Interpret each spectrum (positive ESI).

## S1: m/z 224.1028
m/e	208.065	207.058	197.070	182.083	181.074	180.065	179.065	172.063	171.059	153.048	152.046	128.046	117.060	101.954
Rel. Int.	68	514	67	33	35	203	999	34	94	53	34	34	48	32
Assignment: Best ion formula, uncertain: C13H11N4+. The selected precursor is its M+1 isotope peak. RT = 183 s

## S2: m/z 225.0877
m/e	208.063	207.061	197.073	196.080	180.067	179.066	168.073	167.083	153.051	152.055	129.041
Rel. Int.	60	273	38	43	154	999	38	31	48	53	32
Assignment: Best ion formula, uncertain: C13H10N3O+. The selected precursor is its M+1 isotope peak. RT = 194 s

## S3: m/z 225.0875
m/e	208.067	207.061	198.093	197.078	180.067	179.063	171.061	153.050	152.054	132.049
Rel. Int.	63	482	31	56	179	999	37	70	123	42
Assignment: Best ion formula, uncertain: C13H10N3O+. The selected precursor is its M+1 isotope peak. RT = 192 s

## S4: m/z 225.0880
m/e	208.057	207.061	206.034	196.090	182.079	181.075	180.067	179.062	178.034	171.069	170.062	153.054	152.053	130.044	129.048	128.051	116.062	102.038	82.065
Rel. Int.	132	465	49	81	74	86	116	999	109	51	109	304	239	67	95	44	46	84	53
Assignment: Best ion formula, uncertain: C13H10N3O+. The selected precursor is its M+1 isotope peak. RT = 185 s

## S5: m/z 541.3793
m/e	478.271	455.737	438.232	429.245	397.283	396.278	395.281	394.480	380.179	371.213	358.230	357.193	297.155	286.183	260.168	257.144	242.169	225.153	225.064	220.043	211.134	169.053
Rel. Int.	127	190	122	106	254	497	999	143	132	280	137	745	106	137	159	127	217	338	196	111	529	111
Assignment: Best ion formula, uncertain: C30H53O8+. This ion alone may not settle the call. RT = 329 s

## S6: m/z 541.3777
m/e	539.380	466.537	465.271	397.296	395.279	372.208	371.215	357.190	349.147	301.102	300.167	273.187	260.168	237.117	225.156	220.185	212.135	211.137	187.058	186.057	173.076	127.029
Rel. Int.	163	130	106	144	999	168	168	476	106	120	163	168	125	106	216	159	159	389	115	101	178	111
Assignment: Best ion formula, uncertain: C30H53O8+. This ion alone may not settle the call. RT = 331 s

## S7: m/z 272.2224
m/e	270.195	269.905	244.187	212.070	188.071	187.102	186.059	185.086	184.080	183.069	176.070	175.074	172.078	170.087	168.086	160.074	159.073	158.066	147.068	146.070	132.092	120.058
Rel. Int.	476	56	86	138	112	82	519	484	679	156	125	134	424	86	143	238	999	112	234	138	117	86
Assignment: Best ion formula, uncertain: C15H30NO3+. This scan alone may not settle the call. Some main peaks are unassigned, so the spectrum may be mixed. RT = 281 s

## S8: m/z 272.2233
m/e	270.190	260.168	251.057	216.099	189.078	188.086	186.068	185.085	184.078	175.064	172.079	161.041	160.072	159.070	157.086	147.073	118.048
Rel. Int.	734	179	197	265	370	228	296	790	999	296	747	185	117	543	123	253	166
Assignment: Best ion formula, uncertain: C15H30NO3+. Some main peaks are unassigned, so the spectrum may be mixed. RT = 283 s

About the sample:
Organism: Pseudomonas aeruginosa
Acquired on: microTOF LC
Run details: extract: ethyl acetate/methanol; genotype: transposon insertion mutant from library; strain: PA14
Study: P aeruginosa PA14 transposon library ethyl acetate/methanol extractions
